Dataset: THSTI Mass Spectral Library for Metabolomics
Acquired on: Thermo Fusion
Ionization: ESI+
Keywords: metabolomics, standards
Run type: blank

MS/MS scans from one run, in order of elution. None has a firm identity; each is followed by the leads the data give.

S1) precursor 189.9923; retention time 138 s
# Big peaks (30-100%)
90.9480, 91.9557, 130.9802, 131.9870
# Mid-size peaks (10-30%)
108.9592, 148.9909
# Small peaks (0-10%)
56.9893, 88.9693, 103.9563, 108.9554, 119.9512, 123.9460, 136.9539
Likely inorganic or metal-containing ion. Confidence 0.80.

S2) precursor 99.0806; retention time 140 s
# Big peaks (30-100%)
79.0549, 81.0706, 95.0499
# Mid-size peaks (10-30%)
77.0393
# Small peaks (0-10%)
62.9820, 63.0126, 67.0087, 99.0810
Likely formula C6H10O ([M+H]+, ion C6H11O+).

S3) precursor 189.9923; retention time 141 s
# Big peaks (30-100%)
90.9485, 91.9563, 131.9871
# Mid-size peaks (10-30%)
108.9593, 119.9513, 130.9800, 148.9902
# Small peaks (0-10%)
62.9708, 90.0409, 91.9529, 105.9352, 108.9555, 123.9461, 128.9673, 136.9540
Likely inorganic or metal-containing ion. Confidence 0.80.
